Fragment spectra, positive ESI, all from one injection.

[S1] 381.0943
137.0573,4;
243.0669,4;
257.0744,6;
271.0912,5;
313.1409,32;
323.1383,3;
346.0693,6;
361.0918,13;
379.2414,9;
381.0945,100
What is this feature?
Best ion formula, uncertain: C19H18NaO7+. This scan alone may not settle the call. Eluted at 337 s.

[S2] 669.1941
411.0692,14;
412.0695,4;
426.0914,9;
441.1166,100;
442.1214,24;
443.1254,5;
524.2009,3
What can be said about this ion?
Best ion formula, uncertain: C34H33N6O5S2+. This scan alone may not settle the call. Eluted at 338 s.

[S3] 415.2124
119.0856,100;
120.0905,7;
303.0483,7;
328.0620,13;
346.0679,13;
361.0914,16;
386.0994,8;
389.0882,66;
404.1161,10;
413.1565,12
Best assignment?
Composition C24H31O6+; not identified further. Some main peaks are unassigned, so the spectrum may be mixed. Eluted at 343 s.

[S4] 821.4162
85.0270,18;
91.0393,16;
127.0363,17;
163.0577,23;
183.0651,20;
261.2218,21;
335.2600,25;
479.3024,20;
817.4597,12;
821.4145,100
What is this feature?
Best ion formula, uncertain: C39H65O18+. This scan alone may not settle the call. Eluted at 351 s.

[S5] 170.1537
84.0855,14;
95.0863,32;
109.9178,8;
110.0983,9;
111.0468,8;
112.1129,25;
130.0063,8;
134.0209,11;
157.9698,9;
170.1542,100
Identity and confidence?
Best ion formula, uncertain: C10H20NO+. Eluted at 352 s.

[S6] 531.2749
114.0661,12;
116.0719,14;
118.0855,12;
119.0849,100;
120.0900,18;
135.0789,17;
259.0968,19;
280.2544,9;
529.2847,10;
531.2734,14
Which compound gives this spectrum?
Best ion formula, uncertain: C34H35N4O2+. Eluted at 364 s.
Assigned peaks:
531.2734 C34H35N4O2+ precursor
259.0968 C16H11N4+
135.0789 C7H9N3+•
119.0849 C9H11+
118.0855 C5H12NO2+
114.0661 C4H8N3O+

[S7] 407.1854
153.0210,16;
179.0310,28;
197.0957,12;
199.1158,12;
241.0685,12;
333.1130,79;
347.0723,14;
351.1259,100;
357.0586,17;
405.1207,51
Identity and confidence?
Best ion formula, uncertain: C25H27O5+. Eluted at 369 s.

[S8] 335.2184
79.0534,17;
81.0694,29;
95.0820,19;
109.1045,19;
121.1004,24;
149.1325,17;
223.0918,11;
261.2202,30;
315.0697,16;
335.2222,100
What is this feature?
Low-mass fragments fit 149.1325 C11H17+, 121.1004 C9H13+, 81.0694 C6H9+, 79.0534 C6H7+. No formula scored well. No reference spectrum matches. Eluted at 370 s.

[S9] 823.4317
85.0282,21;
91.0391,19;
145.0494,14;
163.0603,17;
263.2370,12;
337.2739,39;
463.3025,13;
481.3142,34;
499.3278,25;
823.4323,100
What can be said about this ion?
Best ion formula, uncertain: C39H67O18+. Eluted at 373 s.
Assigned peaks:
823.4323 C39H67O18+ precursor
499.3278 C27H47O8+
481.3142 C27H45O7+
337.2739 C21H37O3+
263.2370 C18H31O+
163.0603 C6H11O5+
145.0494 C6H9O4+
91.0391 C3H7O3+
85.0282 C4H5O2+

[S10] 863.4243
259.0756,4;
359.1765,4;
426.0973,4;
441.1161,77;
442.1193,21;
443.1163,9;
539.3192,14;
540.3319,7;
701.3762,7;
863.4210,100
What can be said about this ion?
Best ion formula, uncertain: C39H68NaO19+. This scan alone may not settle the call. Eluted at 374 s.
Assigned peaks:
863.4210 C39H68NaO19+ precursor
539.3192 C27H48NaO9+
259.0756 C18H11O2+

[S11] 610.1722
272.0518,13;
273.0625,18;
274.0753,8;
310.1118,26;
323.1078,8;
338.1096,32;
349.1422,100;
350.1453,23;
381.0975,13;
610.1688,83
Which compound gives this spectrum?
Best ion formula, uncertain: C34H28NO10+. Eluted at 386 s.
Assigned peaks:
610.1688 C34H28NO10+ precursor
381.0975 C21H17O7+
349.1422 C22H21O4+
338.1096 C27H14+•
273.0625 C14H11NO5+•
272.0518 C11H12O8+•

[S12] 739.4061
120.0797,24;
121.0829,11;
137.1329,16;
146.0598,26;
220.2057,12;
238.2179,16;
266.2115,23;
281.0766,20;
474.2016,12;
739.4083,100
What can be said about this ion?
Low-mass fragments fit 137.1329 C10H17+. No formula scored well. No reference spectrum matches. Eluted at 386 s.

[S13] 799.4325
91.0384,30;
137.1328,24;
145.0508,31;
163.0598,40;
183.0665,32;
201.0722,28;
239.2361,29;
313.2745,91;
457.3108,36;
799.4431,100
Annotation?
Low-mass fragments fit 145.0508 C7H5N4+, 137.1328 C10H17+, 91.0384 C3H7O3+. No formula scored well. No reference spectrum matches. Eluted at 387 s.

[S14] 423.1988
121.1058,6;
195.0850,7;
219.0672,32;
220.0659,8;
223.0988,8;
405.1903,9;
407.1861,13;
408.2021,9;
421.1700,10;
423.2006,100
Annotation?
Best ion formula, uncertain: C20H32NaO8+. This scan alone may not settle the call. Eluted at 388 s.

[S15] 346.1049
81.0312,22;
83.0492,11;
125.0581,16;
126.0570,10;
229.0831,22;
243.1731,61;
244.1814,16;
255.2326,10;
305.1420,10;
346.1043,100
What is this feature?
Best ion formula, uncertain: C19H17NNaO4+. Another ion of the same compound would help confirm this. Eluted at 393 s.

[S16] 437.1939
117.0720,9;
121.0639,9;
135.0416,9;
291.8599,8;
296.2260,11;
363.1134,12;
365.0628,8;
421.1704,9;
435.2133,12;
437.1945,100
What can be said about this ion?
Best ion formula, uncertain: C24H30NaO6+. This scan alone may not settle the call. Eluted at 394 s.

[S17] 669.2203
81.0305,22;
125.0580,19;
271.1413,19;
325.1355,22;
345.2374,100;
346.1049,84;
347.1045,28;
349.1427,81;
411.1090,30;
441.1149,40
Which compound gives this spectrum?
Composition C38H34N2NaO8+; not identified further. This scan alone may not settle the call. Eluted at 395 s.
Assigned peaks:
411.1090 C26H16N2NaO2+
349.1427 C22H21O4+
347.1045 C23H16NaO2+
346.1049 C19H17NNaO4+
271.1413 C14H20N2NaO2+
125.0580 C5H10NaO2+
81.0305 C3H6NaO+

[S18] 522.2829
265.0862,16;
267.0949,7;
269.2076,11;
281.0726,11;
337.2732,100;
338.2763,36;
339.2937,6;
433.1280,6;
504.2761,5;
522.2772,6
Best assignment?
Best ion formula, uncertain: C24H45NO9P+. This scan alone may not settle the call. Eluted at 403 s.
Assigned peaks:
522.2772 C24H45NO9P+ precursor
337.2732 C21H37O3+ loss of C3H8NO6P
265.0862 C17H13O3+

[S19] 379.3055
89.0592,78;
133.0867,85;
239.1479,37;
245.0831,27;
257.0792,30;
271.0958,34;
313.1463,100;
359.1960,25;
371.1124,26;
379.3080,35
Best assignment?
Composition C20H43O6+; not identified further. This scan alone may not settle the call. Some main peaks are unassigned, so the spectrum may be mixed. Eluted at 404 s.

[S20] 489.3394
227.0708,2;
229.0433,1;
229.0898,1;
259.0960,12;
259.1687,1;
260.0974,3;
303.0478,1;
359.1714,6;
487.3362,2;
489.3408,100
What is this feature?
Best ion formula, uncertain: C24H50NaO8+. Another ion of the same compound would help confirm this. Eluted at 405 s.

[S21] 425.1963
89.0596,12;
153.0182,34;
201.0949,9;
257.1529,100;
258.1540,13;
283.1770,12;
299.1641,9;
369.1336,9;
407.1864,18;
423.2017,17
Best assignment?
C25H29O6+; most likely C25H28O6 as [M+H]+. No structure assigned. This scan alone may not settle the call. Eluted at 406 s.
Assigned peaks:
407.1864 C25H27O5+ loss of H2O
369.1336 C21H21O6+ loss of C4H8
299.1641 C19H23O3+ loss of C6H6O3
257.1529 C17H21O2+ loss of C8H8O4
153.0182 C7H5O4+
Structure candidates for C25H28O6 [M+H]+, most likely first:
Sigmoidin A, CC(C)=CCc1cc(C2CC(=O)c3c(O)cc(O)cc3O2)c(CC=C(C)C)c(O)c1O: 0.36
CC(C)=CCc1c(CCC(=O)c2c(O)cc(O)cc2O)cc2c(c1O)OC(C)(C)C=C2 (in silico): 0.03
not listed: 0.61

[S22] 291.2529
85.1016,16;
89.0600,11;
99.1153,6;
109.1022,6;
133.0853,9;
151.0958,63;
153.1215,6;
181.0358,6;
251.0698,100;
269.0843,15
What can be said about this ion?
C16H35O4+; most likely C16H34O4 as [M+H]+. No structure assigned. Some main peaks are unassigned, so the spectrum may be mixed. Eluted at 406 s.

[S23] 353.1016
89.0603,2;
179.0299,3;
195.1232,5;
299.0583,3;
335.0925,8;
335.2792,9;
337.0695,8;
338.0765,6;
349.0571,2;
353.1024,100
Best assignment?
Best ion formula, uncertain: C20H17O6+. Eluted at 412 s.

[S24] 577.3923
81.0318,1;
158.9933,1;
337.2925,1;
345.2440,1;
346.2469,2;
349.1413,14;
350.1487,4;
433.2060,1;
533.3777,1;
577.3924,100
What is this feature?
Best ion formula, uncertain: C28H58NaO10+. Another ion of the same compound would help confirm this. Eluted at 416 s.

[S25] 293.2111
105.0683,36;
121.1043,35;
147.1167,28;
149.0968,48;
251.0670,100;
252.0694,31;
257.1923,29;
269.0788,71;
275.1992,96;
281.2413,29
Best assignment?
Best ion formula, uncertain: C18H29O3+. Some main peaks are unassigned, so the spectrum may be mixed. Eluted at 422 s.

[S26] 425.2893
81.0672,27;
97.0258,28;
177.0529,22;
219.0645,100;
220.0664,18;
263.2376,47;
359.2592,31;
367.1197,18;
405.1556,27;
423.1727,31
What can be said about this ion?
Best ion formula, uncertain: C24H41O6+. Eluted at 428 s.

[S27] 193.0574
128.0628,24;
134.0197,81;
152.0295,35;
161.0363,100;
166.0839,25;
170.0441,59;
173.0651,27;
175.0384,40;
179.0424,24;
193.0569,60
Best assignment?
No formula scored well. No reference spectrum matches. Eluted at 435 s.

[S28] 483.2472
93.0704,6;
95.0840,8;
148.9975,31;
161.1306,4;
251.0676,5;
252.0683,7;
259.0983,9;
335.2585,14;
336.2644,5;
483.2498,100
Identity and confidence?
[M+Na]+ of C23H41O7P; a weak lead is CCC=CCC=CCC=CCCCCCCCC(=O)OCC(O)COP(=O)(O)OCC or something close to it. This scan alone may not settle the call. Eluted at 446 s.
Assigned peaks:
483.2498 C23H41NaO7P+ precursor
335.2585 C21H35O3+ loss of C2H6NaO4P
148.9975 C2H7NaO4P+
93.0704 C7H9+
Structure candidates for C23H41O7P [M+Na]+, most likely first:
CCC=CCC=CCC=CCCCCCCCC(=O)OCC(O)COP(=O)(O)OCC: 0.35
not listed: 0.65

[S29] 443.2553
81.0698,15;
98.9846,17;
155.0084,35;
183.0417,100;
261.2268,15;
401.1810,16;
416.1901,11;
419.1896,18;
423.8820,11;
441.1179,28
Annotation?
Best ion formula, uncertain: C23H40O6P+. Another ion of the same compound would help confirm this. Eluted at 449 s.

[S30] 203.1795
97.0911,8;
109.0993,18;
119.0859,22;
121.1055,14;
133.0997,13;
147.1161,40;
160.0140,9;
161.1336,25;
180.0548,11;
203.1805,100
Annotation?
Composition C15H23+; not identified further. Eluted at 459 s.

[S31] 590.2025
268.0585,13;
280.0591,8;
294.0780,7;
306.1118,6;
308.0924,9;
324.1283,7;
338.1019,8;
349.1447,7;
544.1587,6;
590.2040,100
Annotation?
Mass differences fit C2H6O to 544.1587. No formula scored well. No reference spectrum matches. Eluted at 465 s.

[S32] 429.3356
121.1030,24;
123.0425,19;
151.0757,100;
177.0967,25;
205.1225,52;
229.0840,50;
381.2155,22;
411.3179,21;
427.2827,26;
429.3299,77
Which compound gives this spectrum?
Low-mass fragments fit 151.0757 C9H11O2+. No formula scored well. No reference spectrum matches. Eluted at 472 s.

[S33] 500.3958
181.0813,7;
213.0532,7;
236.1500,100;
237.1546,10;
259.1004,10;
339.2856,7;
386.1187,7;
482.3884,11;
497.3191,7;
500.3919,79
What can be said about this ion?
Best ion formula, uncertain: C28H54NO6+. This scan alone may not settle the call. Eluted at 472 s.

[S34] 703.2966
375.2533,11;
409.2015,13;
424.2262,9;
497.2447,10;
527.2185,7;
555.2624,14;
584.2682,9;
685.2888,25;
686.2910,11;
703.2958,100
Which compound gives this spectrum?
Candidate ion formulas, none certain: C40H44N2NaO8+ (score 0.49, explains 85%). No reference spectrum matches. Eluted at 474 s.

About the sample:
Organism or sample type: Citrus sinensis
Acquired on: maXis 4G
Preparation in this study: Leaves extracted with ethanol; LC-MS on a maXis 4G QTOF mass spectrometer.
Extract: ethanol
Method: maXis 4G LC-MS
Material: leaf
Data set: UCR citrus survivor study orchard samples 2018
